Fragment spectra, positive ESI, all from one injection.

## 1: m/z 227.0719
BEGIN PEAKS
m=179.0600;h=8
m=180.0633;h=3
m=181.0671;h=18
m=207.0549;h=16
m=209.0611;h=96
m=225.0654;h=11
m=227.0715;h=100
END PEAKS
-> Losses from the precursor: H2O to 209.0611, CH2O2 to 181.0671. CE 30.

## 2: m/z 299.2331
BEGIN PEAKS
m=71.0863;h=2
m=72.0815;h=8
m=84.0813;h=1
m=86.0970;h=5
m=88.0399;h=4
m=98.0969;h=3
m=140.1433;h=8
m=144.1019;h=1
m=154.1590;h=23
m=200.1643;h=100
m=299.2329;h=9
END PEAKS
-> Ion formula probably C16H31N2O3+. (p = 0.66). CE 30.
Annotated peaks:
- 299.2329 = C16H31N2O3+ precursor
- 200.1643 = C11H22NO2+ (loss of C5H9NO)
- 154.1590 = C10H20N+
- 140.1433 = C9H18N+
- 88.0399 = C3H6NO2+
- 86.0970 = C5H12N+
- 72.0815 = C4H10N+

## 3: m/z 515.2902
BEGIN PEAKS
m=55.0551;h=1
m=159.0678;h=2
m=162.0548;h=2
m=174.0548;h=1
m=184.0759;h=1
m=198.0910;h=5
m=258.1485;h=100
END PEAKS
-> Ion C32H39N2O4+, likely [2M+H]+ of C16H19NO2; structure open. Class: Quinolines and derivatives. This ion alone may not settle the call. (p = 0.88). CE 30.
Annotated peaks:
- 258.1485 = C16H20NO2+
- 198.0910 = C13H12NO+

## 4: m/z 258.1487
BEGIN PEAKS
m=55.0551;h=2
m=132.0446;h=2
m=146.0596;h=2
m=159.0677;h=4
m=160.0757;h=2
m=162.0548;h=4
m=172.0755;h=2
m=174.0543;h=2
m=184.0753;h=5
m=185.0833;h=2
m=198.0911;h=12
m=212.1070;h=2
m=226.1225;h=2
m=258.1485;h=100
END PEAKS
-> Losses from the precursor: CH4O to 226.1225, C2H6O to 212.1070. Fragments with one fitting formula: 172.0755 C11H10NO+, 160.0757 C10H10NO+. CE 30.

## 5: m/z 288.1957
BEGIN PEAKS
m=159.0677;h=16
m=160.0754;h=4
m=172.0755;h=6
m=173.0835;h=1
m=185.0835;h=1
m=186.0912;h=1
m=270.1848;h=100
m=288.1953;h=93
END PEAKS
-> Ion formula C18H26NO2+; adduct and structure open. CE 30.

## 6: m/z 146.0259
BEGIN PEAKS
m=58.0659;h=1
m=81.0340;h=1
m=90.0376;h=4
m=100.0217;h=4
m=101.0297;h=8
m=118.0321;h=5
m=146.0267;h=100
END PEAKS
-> Losses from the precursor: CO to 118.0321, CH2O2 to 100.0217. Fragments with one fitting formula: 81.0340 C5H5O+. CE 30.

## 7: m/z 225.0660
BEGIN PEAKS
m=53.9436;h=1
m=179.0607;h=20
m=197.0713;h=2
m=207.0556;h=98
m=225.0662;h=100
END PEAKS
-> Likely phenazine-1-carboxylic acid, O=C(O)c1cccc2nc3ccccc3nc12 (C13H8N2O2, [M+H]+). Class: Diazanaphthalenes. (p = 0.90). CE 30.
Annotated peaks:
- 225.0662 = C13H9N2O2+ precursor
- 207.0556 = C13H7N2O+ (loss of H2O)
- 179.0607 = C12H7N2+ (loss of CH2O2)
Candidates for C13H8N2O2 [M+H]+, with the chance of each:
- phenazine-1-carboxylic acid, O=C(O)c1cccc2nc3ccccc3nc12, p=0.90
- not listed, p=0.10

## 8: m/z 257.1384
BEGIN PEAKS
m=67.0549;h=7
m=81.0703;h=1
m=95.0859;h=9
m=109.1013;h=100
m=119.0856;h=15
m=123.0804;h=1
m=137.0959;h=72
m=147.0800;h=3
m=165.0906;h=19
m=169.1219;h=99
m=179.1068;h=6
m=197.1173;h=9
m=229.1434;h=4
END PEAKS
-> Ion C13H21O5+, likely [M+H]+ of C13H20O5; structure open. (p = 0.86). CE 30.
Annotated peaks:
- 229.1434 = C12H21O4+ (loss of CO)
- 197.1173 = C11H17O3+ (loss of C2H4O2)
- 179.1068 = C11H15O2+ (loss of C2H6O3)
- 169.1219 = C10H17O2+ (loss of C3H4O3)
- 165.0906 = C10H13O2+ (loss of C3H8O3)
- 137.0959 = C9H13O+
- 119.0856 = C9H11+
- 109.1013 = C8H13+
- 95.0859 = C7H11+
- 67.0549 = C5H7+
